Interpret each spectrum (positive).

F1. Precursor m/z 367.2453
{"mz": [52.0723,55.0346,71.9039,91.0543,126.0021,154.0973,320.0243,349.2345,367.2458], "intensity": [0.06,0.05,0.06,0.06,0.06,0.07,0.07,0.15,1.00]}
Tentatively bempedoic acid, CC(C)(CCCCCC(O)CCCCCC(C)(C)C(=O)O)C(=O)O or a related isomer (C19H36O5, [M+Na]+). Eluted at 5.6 min.

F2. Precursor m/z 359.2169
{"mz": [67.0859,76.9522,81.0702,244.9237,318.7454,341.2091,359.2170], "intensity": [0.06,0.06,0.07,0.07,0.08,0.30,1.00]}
Best ion formula, uncertain: C17H31N2O6+. A better scan would help confirm this. Confidence 0.70. Eluted at 5.7 min.
Chance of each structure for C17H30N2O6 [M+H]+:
0.14 Bengamide E, COC(C(=O)NC1CCCCNC1=O)C(O)C(O)C(O)C=CC(C)C
0.06 CCC12CN3CC(CC)(CN(C1)C3C(O)C(O)C(O)C(O)CO)C2=O
0.03 COC(C(=O)N1CCCCC(N)C1=O)C(O)C(O)C(O)C=CC(C)C
0.77 none of these
Annotated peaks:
81.0702: C6H9+
341.2091: C17H29N2O5+
359.2170: C17H31N2O6+ (precursor)

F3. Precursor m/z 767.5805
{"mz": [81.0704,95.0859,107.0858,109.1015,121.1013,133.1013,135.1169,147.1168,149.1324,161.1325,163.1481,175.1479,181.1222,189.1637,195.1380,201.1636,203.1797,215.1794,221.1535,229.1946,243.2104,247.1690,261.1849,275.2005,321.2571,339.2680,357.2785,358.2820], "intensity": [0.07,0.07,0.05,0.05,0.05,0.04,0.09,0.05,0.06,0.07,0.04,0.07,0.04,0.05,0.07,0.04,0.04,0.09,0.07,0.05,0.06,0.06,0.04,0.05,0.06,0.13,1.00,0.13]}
Tentatively CC(CCC(=O)OC1CCC2(C)C(CCC3C2CC(O)C2(C)C(C(C)CCC(=O)O)CCC32)C1)C1CCC2C3CCC4CC(O)CCC4(C)C3CC(O)C12C or a related isomer (C48H78O7, [M+H]+). Likely class: Steroids and steroid derivatives. Confidence 0.51. Eluted at 5.8 min.
Annotated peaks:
81.0704: C6H9+
95.0859: C7H11+
107.0858: C8H11+
109.1015: C8H13+
121.1013: C9H13+
135.1169: C10H15+
147.1168: C11H15+
149.1324: C11H17+
161.1325: C12H17+
163.1481: C12H19+
175.1479: C13H19+
189.1637: C14H21+
195.1380: C12H19O2+
201.1636: C15H21+
215.1794: C16H23+
221.1535: C14H21O2+
229.1946: C17H25+
243.2104: C18H27+
247.1690: C16H23O2+
275.2005: C18H27O2+
339.2680: C24H35O+
357.2785: C24H37O2+

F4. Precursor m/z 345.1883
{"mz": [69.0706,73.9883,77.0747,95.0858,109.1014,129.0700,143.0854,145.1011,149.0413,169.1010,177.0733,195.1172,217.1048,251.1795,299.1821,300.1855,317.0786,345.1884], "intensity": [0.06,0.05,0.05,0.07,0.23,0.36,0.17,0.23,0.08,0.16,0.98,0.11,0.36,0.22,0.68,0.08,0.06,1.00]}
Likely formula C21H28O2S ([M+H]+, ion C21H29O2S+). Confidence 0.87. Eluted at 5.6 min.
Annotated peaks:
69.0706: C5H9+
95.0858: C7H11+
109.1014: C8H13+
129.0700: C10H9+
143.0854: C11H11+
145.1011: C11H13+
149.0413: C9H9S+
169.1010: C13H13+
177.0733: C11H13S+
195.1172: C15H15+
217.1048: C14H17S+
251.1795: C19H23+
345.1884: C21H29O2S+ (precursor)

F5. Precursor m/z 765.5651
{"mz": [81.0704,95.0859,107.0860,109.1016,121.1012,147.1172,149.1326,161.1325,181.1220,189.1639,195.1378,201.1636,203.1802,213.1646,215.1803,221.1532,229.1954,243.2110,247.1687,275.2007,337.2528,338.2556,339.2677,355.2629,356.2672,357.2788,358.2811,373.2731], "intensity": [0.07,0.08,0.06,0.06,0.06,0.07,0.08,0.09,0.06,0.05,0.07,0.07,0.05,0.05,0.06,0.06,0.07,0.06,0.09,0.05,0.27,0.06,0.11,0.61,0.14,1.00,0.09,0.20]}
Tentatively CC(CCC(=O)OC1CCC2(C)C(C1)CC(O)C1C2CCC2(C)C(C(C)CCC(=O)O)CCC12)C1CCC2C3C(=O)CC4CC(O)CCC4(C)C3CCC12C or a related isomer (C48H76O7, [M+H]+). A better scan would help confirm this. Confidence 0.51. Eluted at 5.8 min.
Chance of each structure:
0.22 CC(CCC(=O)OC1CCC2(C)C(C1)CC(O)C1C2CCC2(C)C(C(C)CCC(=O)O)CCC12)C1CCC2C3C(=O)CC4CC(O)CCC4(C)C3CCC12C as [M+H]+
0.07 CC(CCC(=O)O)C1CCC2C3C(O)CC4CC(OC(=O)CCC(C)C5CCC6C7C(O)CC8CC(O)CCC8(C)C7CC(O)C56C)CCC4(C)C3CCC12C as [M+H-H2O]+
0.04 CC(CCC(=O)OC1CCC2(C)C(CCC3C2CC(O)C2(C)C(C(C)CCC(=O)O)CCC32)C1)C1CCC2C3CCC4CC(O)CCC4(C)C3CC(=O)C12C as [M+H]+
0.67 none of these
Annotated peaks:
81.0704: C6H9+
95.0859: C7H11+
107.0860: C8H11+
109.1016: C8H13+
121.1012: C9H13+
147.1172: C11H15+
149.1326: C11H17+
161.1325: C12H17+
181.1220: C11H17O2+
189.1639: C14H21+
195.1378: C12H19O2+
201.1636: C15H21+
203.1802: C15H23+
213.1646: C16H21+
215.1803: C16H23+
221.1532: C14H21O2+
229.1954: C17H25+
243.2110: C18H27+
275.2007: C18H27O2+
337.2528: C24H33O+
355.2629: C24H35O2+
357.2788: C24H37O2+

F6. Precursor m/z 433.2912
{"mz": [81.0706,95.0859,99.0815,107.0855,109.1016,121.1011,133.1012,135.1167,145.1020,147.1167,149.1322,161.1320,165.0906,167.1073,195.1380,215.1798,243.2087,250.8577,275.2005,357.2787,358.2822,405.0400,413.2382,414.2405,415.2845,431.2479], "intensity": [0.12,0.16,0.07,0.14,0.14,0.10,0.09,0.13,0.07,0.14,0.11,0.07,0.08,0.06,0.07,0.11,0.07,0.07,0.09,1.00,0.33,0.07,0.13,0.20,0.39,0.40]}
Low-mass fragments fit 167.1073 C10H15O2+, 147.1167 C11H15+, 145.1020 C11H13+, 135.1167 C10H15+, 133.1012 C10H13+, 121.1011 C9H13+, 109.1016 C8H13+, 107.0855 C8H11+, 95.0859 C7H11+, 81.0706 C6H9+. Formula: undetermined. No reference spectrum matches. Eluted at 5.7 min.

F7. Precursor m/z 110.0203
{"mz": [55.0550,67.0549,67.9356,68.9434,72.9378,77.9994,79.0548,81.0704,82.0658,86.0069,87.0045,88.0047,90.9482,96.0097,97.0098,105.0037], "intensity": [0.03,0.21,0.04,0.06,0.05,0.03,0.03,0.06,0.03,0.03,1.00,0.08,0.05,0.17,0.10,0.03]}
Probably not a sample metabolite as such: magnesium adduct ion, MgC2H4N3O+. A better scan would help confirm this. Confidence 0.90. Eluted at 5.9 min.

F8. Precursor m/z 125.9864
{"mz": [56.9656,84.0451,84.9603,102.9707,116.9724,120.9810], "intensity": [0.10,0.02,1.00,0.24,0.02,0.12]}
Probably not a sample metabolite as such: calcium adduct ion, CaC3H4NO2+. Confidence 0.65. Eluted at 5.6 min.

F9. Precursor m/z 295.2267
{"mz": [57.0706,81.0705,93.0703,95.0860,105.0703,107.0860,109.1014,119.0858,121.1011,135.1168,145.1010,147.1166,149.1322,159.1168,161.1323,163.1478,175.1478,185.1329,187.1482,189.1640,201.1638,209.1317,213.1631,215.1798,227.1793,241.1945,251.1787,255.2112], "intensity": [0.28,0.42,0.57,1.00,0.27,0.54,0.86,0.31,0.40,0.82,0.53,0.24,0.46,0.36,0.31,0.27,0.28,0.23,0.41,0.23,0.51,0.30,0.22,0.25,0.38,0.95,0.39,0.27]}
Likely formula C18H30O3 ([M+H]+, ion C18H31O3+). Confidence 0.82. Eluted at 5.8 min.
Annotated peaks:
57.0706: C4H9+
81.0705: C6H9+
93.0703: C7H9+
95.0860: C7H11+
105.0703: C8H9+
107.0860: C8H11+
109.1014: C8H13+
119.0858: C9H11+
121.1011: C9H13+
135.1168: C10H15+
145.1010: C11H13+
147.1166: C11H15+
149.1322: C11H17+
159.1168: C12H15+
161.1323: C12H17+
163.1478: C12H19+
175.1478: C13H19+
189.1640: C14H21+
201.1638: C15H21+
215.1798: C16H23+
227.1793: C17H23+

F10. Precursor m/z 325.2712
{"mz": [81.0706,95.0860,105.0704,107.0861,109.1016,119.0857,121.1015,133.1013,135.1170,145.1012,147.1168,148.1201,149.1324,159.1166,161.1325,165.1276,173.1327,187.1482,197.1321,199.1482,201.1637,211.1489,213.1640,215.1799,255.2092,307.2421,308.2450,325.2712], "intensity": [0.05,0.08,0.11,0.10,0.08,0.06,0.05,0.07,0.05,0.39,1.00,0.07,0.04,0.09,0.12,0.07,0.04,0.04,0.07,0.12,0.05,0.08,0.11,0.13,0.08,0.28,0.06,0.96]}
Low-mass fragments fit 121.1015 C9H13+, 119.0857 C9H11+, 109.1016 C8H13+, 107.0861 C8H11+, 105.0704 C8H9+, 95.0860 C7H11+, 81.0706 C6H9+. Formula: undetermined. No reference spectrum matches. Eluted at 5.5 min.

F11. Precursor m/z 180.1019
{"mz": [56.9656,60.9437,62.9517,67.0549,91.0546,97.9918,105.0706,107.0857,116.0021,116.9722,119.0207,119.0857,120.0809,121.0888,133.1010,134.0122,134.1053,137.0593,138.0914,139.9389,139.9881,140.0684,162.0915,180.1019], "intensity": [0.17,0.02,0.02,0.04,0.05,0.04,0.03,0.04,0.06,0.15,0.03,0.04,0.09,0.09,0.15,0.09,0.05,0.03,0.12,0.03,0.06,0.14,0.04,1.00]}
Best ion formula, uncertain: C10H14NO2+. Eluted at 5.6 min.

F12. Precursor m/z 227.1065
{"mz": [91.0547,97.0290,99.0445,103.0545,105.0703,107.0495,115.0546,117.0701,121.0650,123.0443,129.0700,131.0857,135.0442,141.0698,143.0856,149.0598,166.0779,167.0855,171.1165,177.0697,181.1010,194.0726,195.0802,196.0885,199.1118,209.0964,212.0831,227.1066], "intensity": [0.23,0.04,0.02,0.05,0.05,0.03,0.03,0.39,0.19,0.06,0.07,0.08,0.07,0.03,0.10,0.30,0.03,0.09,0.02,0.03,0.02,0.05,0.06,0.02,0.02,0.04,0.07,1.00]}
Tentatively Pinosylvin methyl ether, COc1cc(O)cc(C=Cc2ccccc2)c1 (C15H14O2, [M+H]+). Likely class: Stilbenes. Confidence 0.65. Eluted at 5.5 min.
Chance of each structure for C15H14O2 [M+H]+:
0.65 Pinosylvin methyl ether, COc1cc(O)cc(C=Cc2ccccc2)c1
0.04 C=C1C(OC)=CC(=O)C1C=Cc1ccccc1
0.03 5-methoxy-2-[(E)-2-phenylethenyl]phenol, COc1ccc(C=Cc2ccccc2)c(O)c1
0.28 none of these
Annotated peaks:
91.0547: C7H7+
97.0290: C5H5O2+
99.0445: C5H7O2+
103.0545: C8H7+
105.0703: C8H9+
107.0495: C7H7O+
115.0546: C9H7+
117.0701: C9H9+
121.0650: C8H9O+
123.0443: C7H7O2+
129.0700: C10H9+
131.0857: C10H11+
135.0442: C8H7O2+
141.0698: C11H9+
143.0856: C11H11+
149.0598: C9H9O2+
167.0855: C13H11+
171.1165: C13H15+
177.0697: C14H9+
181.1010: C14H13+
194.0726: C14H10O+•
195.0802: C14H11O+
199.1118: C14H15O+
209.0964: C15H13O+
212.0831: C14H12O2+•
227.1066: C15H15O2+ (precursor)

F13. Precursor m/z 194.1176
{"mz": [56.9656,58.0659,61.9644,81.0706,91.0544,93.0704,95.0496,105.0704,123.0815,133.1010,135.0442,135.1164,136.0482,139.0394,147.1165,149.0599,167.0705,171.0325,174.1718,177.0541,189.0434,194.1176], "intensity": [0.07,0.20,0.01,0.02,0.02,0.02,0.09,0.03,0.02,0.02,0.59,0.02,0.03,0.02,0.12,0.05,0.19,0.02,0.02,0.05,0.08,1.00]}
Likely formula C11H15NO2 ([M+H]+, ion C11H16NO2+). Confidence 0.86. Eluted at 5.6 min.
Annotated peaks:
58.0659: C3H8N+
95.0496: C6H7O+
105.0704: C8H9+
135.0442: C8H7O2+
149.0599: C9H9O2+
194.1176: C11H16NO2+ (precursor)

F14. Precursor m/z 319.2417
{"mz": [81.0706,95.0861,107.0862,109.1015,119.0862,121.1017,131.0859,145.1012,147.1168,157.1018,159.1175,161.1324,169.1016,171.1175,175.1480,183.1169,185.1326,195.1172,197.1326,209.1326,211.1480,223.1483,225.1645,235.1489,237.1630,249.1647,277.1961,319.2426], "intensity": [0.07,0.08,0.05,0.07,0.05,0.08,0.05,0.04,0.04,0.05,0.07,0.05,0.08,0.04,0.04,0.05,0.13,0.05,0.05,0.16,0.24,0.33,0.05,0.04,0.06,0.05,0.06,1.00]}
Best ion formula, uncertain: C24H31+. Confidence 0.72. Eluted at 5.8 min.
Annotated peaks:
81.0706: C6H9+
95.0861: C7H11+
107.0862: C8H11+
109.1015: C8H13+
119.0862: C9H11+
121.1017: C9H13+
131.0859: C10H11+
145.1012: C11H13+
147.1168: C11H15+
157.1018: C12H13+
159.1175: C12H15+
161.1324: C12H17+
169.1016: C13H13+
171.1175: C13H15+
175.1480: C13H19+
183.1169: C14H15+
185.1326: C14H17+
195.1172: C15H15+
197.1326: C15H17+
209.1326: C16H17+
211.1480: C16H19+
223.1483: C17H19+
225.1645: C17H21+
235.1489: C18H19+
249.1647: C19H21+
277.1961: C21H25+
319.2426: C24H31+ (precursor)

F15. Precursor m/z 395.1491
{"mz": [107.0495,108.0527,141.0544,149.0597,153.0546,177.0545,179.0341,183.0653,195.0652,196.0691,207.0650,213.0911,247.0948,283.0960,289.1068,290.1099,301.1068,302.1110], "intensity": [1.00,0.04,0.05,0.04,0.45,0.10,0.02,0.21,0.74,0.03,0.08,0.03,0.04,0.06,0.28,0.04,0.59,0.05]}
Tentatively COc1cc(O)c(Cc2ccccc2O)c(O)c1C(=O)CCc1ccc(O)cc1 (C23H22O6, [M+H]+). Confidence 0.59. Eluted at 5.6 min.
Chance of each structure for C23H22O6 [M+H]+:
0.59 COc1cc(O)c(Cc2ccccc2O)c(O)c1C(=O)CCc1ccc(O)cc1
0.41 none of these
Annotated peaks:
107.0495: C7H7O+
141.0544: C7H9O3+
149.0597: C9H9O2+
153.0546: C8H9O3+
177.0545: C10H9O3+
183.0653: C9H11O4+
195.0652: C10H11O4+
207.0650: C11H11O4+
289.1068: C16H17O5+
301.1068: C17H17O5+

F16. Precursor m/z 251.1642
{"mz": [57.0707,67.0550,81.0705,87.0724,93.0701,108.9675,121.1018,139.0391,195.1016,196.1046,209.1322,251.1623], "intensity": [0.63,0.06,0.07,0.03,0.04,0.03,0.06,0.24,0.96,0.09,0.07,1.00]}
Losses from the precursor: C4H8 to 195.1016. Low-mass fragments fit 139.0391 C7H7O3+, 121.1018 C9H13+, 81.0705 C6H9+. Formula: undetermined. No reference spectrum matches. Eluted at 5.6 min.

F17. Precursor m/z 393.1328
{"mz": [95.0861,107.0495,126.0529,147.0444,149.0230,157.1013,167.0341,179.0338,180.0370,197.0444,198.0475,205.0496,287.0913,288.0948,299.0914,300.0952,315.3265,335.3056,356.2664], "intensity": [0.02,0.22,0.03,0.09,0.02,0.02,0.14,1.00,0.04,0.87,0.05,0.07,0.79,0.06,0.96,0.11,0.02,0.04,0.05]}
Tentatively methylphelligrin A, COc1cc2c(c(O)c1Cc1ccccc1O)C(=O)CC(c1ccc(O)cc1)O2 or a related isomer (C23H20O6, [M+H]+). Confidence 0.52. Eluted at 5.5 min.
Chance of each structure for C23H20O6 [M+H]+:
0.17 COc1cc(O)c(Cc2ccccc2O)c(O)c1C(=O)C=Cc1ccc(O)cc1
0.14 methylphelligrin A, COc1cc2c(c(O)c1Cc1ccccc1O)C(=O)CC(c1ccc(O)cc1)O2
0.11 Methylphelligrin B, COc1cc(O)c2c(c1Cc1ccccc1O)OC(c1ccc(O)cc1)CC2=O
0.10 COc1cc(O)c(Cc2ccccc2O)c2c1C(=O)CC(c1ccc(O)cc1)O2 (in silico)
0.48 none of these
Annotated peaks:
107.0495: C7H7O+
147.0444: C9H7O2+
167.0341: C8H7O4+
179.0338: C9H7O4+
197.0444: C9H9O5+
205.0496: C11H9O4+
287.0913: C16H15O5+
299.0914: C17H15O5+

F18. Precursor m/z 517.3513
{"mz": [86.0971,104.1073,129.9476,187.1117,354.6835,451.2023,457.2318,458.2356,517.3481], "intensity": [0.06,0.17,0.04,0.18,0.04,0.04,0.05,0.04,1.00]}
Low-mass fragments fit 104.1073 C5H14NO+, 86.0971 C5H12N+. Formula: undetermined. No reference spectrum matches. Eluted at 5.8 min.

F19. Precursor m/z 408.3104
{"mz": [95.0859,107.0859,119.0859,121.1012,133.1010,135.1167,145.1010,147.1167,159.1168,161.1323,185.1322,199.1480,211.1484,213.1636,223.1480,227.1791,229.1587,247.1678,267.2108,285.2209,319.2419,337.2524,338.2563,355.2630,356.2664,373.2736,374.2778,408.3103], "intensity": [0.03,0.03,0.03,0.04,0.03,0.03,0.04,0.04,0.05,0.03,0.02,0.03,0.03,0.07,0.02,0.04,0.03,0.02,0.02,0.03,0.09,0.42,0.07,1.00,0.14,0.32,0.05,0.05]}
Tentatively 7alpha-hydroxy-3-oxo-5beta-cholan-24-oate, CC(CCC(=O)O)C1CCC2C3C(O)CC4CC(=O)CCC4(C)C3CCC12C or a related isomer (C24H38O4, [M+NH4]+). Confidence 0.68. Eluted at 5.8 min.
Chance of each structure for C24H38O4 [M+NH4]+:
0.30 Apocholic acid, CC(CCC(=O)O)C1CCC2=C3CCC4CC(O)CCC4(C)C3CC(O)C21C
0.12 7alpha-hydroxy-3-oxo-5beta-cholan-24-oate, CC(CCC(=O)O)C1CCC2C3C(O)CC4CC(=O)CCC4(C)C3CCC12C
0.58 none of these
Annotated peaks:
159.1168: C12H15+
213.1636: C16H21+
319.2419: C24H31+
337.2524: C24H33O+
355.2630: C24H35O2+
373.2736: C24H37O3+
408.3103: C24H42NO4+ (precursor)

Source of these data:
Sample origin: Rattus norvegicus
MS platform: Q Exactive
Method: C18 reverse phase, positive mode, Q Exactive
Latitude and longitude as deposited: 42.06 N, 87.67 W
Strain: Sprague Dawley
Extract: methanol-water methanol-water (1:1)
Treatment: control diet
Time: time point 2
Material: feces
Project: ONR Primary - Stool and Plasma
